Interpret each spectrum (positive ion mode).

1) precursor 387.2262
86.097 3
101.071 3
120.081 2
128.107 2
173.092 12 C7H13N2O3+
173.129 19 C8H17N2O2+
174.096 2
187.108 100 C8H15N2O3+
201.124 4
Result: Best ion formula, uncertain: C22H31N2O4+. Estimated probability 0.60. Retention time: 0.6 min.

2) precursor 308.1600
84.081 4 C5H10N+
86.097 2
98.060 2
112.037 2 C3H7NNaO2+
129.102 2 C6H13N2O+
138.053 30 C5H9NNaO2+
167.118 6 C9H15N2O+
195.113 34 C10H15N2O2+
211.106 54 C8H16N2NaO3+ loss of C5H7NO
308.157 100 C13H23N3NaO4+ (precursor)
Result: C13H23N3NaO4+; most likely C13H23N3O4 as [M+Na]+. No structure assigned. Estimated probability 0.87. Retention time: 0.7 min.
Candidates for C13H23N3O4 [M+Na]+, with the chance of each: Val-Ala-Pro, CC(NC(=O)C(N)C(C)C)C(=O)N1CCCC1C(=O)O, p=0.25; Ala-Val-Pro, CC(N)C(=O)NC(C(=O)N1CCCC1C(=O)O)C(C)C, p=0.09; other, p=0.66

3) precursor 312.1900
98.060 4 C5H8NO+
116.071 17 C5H10NO2+
169.134 41 C9H17N2O+
180.088 100
197.128 33 C10H17N2O2+
213.123 63 C10H17N2O3+ loss of C5H9NO
215.139 25 C10H19N2O3+ loss of C5H7NO
284.091 15
302.102 8
312.193 24 C15H26N3O4+ (precursor)
Result: The ion is C15H26N3O4+. Estimated probability 1.00. Retention time: 0.7 min.

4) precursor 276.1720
84.081 20 C5H10N+
86.096 15 C5H12N+
91.054 13 C7H7+
120.081 20 C8H10N+
129.102 10 C6H13N2O+
132.102 11 C6H14NO2+
175.087 24 C10H11N2O+
231.150 18 C14H19N2O+ loss of CH3NO
259.144 100 C15H19N2O2+ loss of NH3
276.171 66 C15H22N3O2+ (precursor)
Result: Best ion formula, uncertain: C15H22N3O2+. Estimated probability 0.79. Retention time: 0.8 min.

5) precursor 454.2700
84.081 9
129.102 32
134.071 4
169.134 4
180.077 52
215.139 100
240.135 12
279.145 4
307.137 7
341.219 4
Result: By mass alone: 129.102 C6H13N2O+, 84.081 C5H10N+. Formula candidates: C26H36N3O4+, score 0.48. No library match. Retention time: 0.8 min.

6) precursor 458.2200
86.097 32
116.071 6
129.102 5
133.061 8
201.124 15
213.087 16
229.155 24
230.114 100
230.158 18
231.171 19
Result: By mass alone: 116.071 C5H10NO2+, 86.097 C5H12N+. Often a marker: 86.097 (leucine or isoleucine immonium); isomers are possible. Formula: undetermined. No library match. Retention time: 0.9 min.

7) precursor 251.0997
110.071 9
138.053 22 C5H9NNaO2+
146.060 5 C9H8NO+
152.032 15 C5H7NNaO3+ loss of C5H9NO
154.084 16 C6H13NNaO2+ loss of C4H3NO2
178.135 4
223.003 6
232.929 7
241.014 4
251.100 100 C10H16N2NaO4+ (precursor)
Result: C10H16N2NaO4+; most likely C10H16N2O4 as [M+Na]+. No structure assigned. Estimated probability 0.77. Retention time: 0.9 min.

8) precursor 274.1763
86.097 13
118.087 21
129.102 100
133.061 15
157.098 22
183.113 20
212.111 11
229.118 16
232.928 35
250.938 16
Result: Losses from the precursor: C2H7N to 229.118, C3H9NO2 to 183.113. By mass alone: 157.098 C7H13N2O2+, 129.102 C6H13N2O+, 118.087 C5H12NO2+, 86.097 C5H12N+. Formula: undetermined. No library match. Retention time: 0.9 min.

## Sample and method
Species: Bacillus
MS platform: Q Exactive
Study design: Bacillus strain 6639 was grown on solid medium at two temperatures, 30 C and 37 C, to compare its metabolite profiles. Uninoculated medium runs serve as controls.
Sample metadata: medium: M solid medium; strain: 6639; setting: 30 C incubation
Project: Bacillus 6639
Keywords: Bacillus 6639
